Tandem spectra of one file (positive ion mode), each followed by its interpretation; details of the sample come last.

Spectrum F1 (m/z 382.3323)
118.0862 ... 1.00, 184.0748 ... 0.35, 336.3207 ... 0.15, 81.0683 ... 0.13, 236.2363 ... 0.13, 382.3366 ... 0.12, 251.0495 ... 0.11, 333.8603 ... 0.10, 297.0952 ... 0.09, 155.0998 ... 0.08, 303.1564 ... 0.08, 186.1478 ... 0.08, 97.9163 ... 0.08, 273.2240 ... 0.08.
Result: Fragments with one fitting formula: 118.0862 C5H12NO2+. RT 625 s.

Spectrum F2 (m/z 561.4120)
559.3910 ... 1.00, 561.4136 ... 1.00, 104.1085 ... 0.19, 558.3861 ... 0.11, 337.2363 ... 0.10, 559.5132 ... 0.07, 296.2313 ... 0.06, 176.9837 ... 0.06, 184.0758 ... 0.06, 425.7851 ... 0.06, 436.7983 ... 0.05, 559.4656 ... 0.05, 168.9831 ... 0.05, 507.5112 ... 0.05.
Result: Ion formula probably C32H58NaO6+. Another ion of the same compound would help confirm this. RT 616 s.

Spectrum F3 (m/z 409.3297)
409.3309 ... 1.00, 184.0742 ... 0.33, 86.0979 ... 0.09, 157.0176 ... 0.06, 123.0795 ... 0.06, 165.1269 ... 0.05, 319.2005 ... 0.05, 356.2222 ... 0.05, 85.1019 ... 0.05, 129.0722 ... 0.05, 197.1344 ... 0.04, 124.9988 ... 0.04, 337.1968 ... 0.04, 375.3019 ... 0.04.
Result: Unknown. RT 623 s.

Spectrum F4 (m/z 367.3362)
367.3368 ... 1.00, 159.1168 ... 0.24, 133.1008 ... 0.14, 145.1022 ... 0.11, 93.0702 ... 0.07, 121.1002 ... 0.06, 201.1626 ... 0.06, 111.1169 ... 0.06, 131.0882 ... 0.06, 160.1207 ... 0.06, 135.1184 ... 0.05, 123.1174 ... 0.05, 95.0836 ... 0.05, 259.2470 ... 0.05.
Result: Ion formula probably C27H43+. RT 661 s.

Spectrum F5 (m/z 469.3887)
433.3686 ... 1.00 C28H49O3+ (2 H2O lost), 415.3575 ... 0.93 C28H47O2+ (3 H2O lost), 434.3710 ... 0.32, 416.3584 ... 0.23, 109.1030 ... 0.17, 85.0277 ... 0.15 C4H5O2+, 397.3484 ... 0.15, 469.3913 ... 0.13 C28H53O5+ (precursor), 97.1008 ... 0.13 C7H13+, 95.0864 ... 0.13 C7H11+, 83.0856 ... 0.13 C6H11+, 111.1157 ... 0.12, 367.3579 ... 0.12 C24H47O2+, 291.2327 ... 0.12.
Result: Ion formula probably C28H53O5+. RT 632 s.

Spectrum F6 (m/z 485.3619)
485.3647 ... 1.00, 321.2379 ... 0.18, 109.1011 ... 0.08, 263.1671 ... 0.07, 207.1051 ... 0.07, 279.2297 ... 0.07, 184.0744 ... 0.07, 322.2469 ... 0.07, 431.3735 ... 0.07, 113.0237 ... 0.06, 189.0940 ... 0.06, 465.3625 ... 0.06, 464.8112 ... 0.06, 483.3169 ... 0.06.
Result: Fragments with one fitting formula: 113.0237 C5H5O3+, 109.1011 C8H13+. RT 623 s.

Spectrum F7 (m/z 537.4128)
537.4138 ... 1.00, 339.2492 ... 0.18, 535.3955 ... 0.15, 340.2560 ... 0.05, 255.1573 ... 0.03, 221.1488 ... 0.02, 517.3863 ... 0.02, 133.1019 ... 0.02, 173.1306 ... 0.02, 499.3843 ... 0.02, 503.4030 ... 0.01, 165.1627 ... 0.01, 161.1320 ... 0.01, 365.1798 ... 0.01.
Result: Ion C30H58NaO6+, likely [M+Na]+ of C30H58O6; structure open. RT 646 s.

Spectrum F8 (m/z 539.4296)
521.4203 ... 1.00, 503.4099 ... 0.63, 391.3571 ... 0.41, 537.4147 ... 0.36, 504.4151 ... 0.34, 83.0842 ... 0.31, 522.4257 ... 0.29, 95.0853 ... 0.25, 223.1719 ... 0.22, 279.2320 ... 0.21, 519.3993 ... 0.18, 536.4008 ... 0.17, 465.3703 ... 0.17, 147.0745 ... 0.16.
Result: Ion formula probably C32H59O6+. RT 626 s.

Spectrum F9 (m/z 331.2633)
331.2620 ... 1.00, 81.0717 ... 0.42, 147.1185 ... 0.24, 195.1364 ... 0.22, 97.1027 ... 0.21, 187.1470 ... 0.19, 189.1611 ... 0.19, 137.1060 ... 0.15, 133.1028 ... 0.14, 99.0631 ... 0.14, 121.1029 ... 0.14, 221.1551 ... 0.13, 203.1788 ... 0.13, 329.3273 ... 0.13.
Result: Ion formula C22H35O2+; adduct and structure open. Much of the strong signal is not assigned to this ion. RT 614 s.

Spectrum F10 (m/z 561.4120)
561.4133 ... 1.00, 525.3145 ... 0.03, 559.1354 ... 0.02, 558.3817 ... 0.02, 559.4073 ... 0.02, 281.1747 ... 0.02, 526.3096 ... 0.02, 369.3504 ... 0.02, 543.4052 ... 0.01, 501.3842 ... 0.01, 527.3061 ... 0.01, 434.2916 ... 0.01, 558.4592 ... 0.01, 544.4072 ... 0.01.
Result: Ion formula C32H58NaO6+; adduct and structure open. Another ion of the same compound would help confirm this. RT 638 s.

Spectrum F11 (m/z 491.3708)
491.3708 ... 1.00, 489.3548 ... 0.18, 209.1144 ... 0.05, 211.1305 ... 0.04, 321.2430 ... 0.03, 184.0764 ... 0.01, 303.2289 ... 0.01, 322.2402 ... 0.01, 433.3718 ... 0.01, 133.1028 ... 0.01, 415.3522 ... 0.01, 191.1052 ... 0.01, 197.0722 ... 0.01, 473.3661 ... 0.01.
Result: Ion C28H52NaO5+, likely [M+Na]+ of C28H52O5; structure open. RT 645 s.

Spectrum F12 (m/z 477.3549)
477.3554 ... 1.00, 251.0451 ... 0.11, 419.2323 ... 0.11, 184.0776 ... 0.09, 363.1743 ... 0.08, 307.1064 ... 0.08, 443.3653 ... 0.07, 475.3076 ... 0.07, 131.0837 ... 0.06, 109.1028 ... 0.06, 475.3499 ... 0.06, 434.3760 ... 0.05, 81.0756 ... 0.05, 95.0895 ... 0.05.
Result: Ion formula probably C27H50NaO5+. Another ion of the same compound would help confirm this. RT 618 s.

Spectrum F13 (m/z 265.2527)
265.2540 ... 1.00 C18H33O+ (precursor), 247.2433 ... 0.25, 121.1011 ... 0.19 C9H13+, 95.0853 ... 0.15 C7H11+, 83.0863 ... 0.15 C6H11+, 97.1003 ... 0.12 C7H13+, 135.1147 ... 0.12, 149.1323 ... 0.11 C11H17+, 248.2454 ... 0.10, 111.1152 ... 0.08, 163.1491 ... 0.07 C12H19+, 123.1151 ... 0.07, 165.1636 ... 0.06 C12H21+, 81.0692 ... 0.06 C6H9+.
Result: Ion formula C18H33O+; adduct and structure open. RT 644 s.

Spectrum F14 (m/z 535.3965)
535.3983 ... 1.00 C32H55O6+ (precursor), 339.2523 ... 0.56 C20H35O4+, 340.2584 ... 0.17, 205.1586 ... 0.11 C14H21O+, 533.3879 ... 0.10, 119.0865 ... 0.08 C9H11+, 475.2930 ... 0.07, 307.1104 ... 0.07, 519.4056 ... 0.06, 159.1155 ... 0.06, 223.1666 ... 0.05, 521.4142 ... 0.05, 282.2813 ... 0.05, 97.1014 ... 0.05 C7H13+.
Result: Ion formula probably C32H55O6+. A better scan would help confirm this. RT 620 s.

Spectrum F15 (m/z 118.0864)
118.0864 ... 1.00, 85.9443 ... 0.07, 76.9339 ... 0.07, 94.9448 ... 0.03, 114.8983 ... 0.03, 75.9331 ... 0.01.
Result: Ion formula C5H12NO2+; adduct and structure open. RT 619 s.

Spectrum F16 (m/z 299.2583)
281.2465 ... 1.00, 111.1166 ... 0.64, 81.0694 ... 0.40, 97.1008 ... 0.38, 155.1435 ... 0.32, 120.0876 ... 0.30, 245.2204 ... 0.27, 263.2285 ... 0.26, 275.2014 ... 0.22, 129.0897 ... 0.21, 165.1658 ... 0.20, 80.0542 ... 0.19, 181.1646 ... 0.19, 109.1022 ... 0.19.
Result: Ion formula C18H35O3+; adduct and structure open. Much of the strong signal is not assigned to this ion. RT 658 s.

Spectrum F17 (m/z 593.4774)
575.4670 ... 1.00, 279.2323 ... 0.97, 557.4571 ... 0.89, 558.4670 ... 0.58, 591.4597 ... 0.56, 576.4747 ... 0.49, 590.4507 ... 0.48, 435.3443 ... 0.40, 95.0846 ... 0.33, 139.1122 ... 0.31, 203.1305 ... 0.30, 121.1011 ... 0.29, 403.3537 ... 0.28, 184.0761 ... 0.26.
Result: Ion formula probably C36H65O6+. RT 661 s.

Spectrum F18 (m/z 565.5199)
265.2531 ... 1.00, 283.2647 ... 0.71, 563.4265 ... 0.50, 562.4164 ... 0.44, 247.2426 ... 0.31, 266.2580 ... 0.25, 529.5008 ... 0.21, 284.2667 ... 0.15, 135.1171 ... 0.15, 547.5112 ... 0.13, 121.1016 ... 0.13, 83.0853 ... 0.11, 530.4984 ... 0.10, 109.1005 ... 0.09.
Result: Ion formula C36H69O4+; adduct and structure open. RT 642 s.

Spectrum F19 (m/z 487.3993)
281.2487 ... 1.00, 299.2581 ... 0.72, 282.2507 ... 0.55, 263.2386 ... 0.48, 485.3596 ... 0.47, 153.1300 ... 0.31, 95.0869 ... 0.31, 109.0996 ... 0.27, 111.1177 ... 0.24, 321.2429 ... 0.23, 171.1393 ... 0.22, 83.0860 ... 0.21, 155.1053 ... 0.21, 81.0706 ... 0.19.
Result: Ion formula probably C28H55O6+. A better scan would help confirm this. RT 619 s.

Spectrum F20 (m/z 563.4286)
563.4285 ... 1.00 C32H60NaO6+ (precursor), 339.2516 ... 0.43, 340.2551 ... 0.08, 247.1666 ... 0.05 C14H24NaO2+, 561.4168 ... 0.04, 265.2543 ... 0.03, 341.2592 ... 0.01, 283.2632 ... 0.01, 248.1751 ... 0.01, 184.0744 ... 0.01, 247.2395 ... 0.01.
Result: Ion formula probably C32H60NaO6+. RT 649 s.

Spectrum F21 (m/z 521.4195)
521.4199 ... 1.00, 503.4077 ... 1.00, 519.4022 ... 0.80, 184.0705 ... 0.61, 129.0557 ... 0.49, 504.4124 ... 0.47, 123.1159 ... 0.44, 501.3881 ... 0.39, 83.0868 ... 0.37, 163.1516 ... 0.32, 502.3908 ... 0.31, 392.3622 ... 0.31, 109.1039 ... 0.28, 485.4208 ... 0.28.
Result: Mass differences fit H2O to 503.4077. RT 626 s.

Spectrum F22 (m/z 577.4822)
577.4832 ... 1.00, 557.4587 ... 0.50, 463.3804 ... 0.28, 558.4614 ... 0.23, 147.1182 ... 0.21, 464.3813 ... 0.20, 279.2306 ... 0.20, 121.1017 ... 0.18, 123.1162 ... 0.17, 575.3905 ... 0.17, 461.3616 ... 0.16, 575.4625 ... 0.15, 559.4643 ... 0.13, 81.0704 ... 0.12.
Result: Ion formula C36H65O5+; adduct and structure open. A better scan would help confirm this. RT 655 s.

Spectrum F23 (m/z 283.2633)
247.2409 ... 1.00, 265.2525 ... 0.96 C18H33O+ (H2O lost), 135.1171 ... 0.59 C10H15+, 83.0855 ... 0.58 C6H11+, 97.1009 ... 0.54 C7H13+, 149.1323 ... 0.48 C11H17+, 177.1648 ... 0.45, 121.1006 ... 0.43 C9H13+, 163.1478 ... 0.42, 95.0855 ... 0.40 C7H11+, 85.1020 ... 0.39 C6H13+, 283.2637 ... 0.31 C18H35O2+ (precursor), 153.1260 ... 0.30, 167.1427 ... 0.30 C11H19O+.
Result: Ion formula C18H35O2+; adduct and structure open. RT 641 s.

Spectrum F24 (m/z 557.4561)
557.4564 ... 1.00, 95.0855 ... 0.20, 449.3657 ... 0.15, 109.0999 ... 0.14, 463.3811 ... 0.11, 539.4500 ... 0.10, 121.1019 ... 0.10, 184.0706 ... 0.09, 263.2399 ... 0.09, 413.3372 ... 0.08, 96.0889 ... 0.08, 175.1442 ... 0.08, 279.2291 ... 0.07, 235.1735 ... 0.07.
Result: Fragments with one fitting formula: 95.0855 C7H11+. RT 656 s.

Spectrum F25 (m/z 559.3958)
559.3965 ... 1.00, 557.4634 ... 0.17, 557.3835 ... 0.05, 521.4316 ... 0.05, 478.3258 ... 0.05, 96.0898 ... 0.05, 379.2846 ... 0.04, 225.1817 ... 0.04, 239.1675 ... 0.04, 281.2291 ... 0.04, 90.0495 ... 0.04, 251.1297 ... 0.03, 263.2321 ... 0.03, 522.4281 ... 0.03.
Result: Ion formula probably C32H56NaO6+. Another ion of the same compound would help confirm this. RT 618 s.

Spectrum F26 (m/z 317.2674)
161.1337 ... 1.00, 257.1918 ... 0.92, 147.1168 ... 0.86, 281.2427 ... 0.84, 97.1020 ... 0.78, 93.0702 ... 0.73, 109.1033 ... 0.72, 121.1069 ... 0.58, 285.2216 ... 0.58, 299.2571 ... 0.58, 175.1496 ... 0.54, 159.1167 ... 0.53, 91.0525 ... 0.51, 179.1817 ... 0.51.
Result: Ion formula C18H37O4+; adduct and structure open. A better scan would help confirm this. Much of the strong signal is not assigned to this ion. RT 651 s.

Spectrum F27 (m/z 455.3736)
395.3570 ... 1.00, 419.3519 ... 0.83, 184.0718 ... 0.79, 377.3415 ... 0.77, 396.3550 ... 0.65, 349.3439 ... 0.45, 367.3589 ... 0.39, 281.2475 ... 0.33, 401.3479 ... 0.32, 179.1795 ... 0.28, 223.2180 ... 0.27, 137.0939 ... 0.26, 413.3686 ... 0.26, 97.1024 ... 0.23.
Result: Mass differences fit 2 H2O to 419.3519. RT 619 s.

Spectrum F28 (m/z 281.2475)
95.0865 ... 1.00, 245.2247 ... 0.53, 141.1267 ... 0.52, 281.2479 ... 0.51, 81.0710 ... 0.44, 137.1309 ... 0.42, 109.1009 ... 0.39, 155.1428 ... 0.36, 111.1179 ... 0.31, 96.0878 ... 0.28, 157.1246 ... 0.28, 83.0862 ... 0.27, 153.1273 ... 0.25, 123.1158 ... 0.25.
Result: Ion formula C18H33O2+; adduct and structure open. RT 659 s.

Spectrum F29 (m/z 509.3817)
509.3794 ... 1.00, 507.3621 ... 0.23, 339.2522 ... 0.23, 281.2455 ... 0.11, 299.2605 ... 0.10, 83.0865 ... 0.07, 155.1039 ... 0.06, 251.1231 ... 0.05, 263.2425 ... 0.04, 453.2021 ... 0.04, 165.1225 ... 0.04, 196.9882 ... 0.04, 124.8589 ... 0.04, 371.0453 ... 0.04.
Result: Unknown. RT 620 s.

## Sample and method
Sample origin: Homo sapiens
Acquired on: maXis 4G
Study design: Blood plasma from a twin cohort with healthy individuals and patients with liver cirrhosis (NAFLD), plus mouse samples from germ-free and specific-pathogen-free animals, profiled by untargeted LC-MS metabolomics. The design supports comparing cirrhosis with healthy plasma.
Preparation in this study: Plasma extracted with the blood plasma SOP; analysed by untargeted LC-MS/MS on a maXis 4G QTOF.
Material: blood plasma
Clinical group: healthy
Study: Nobel twin study blood plasma
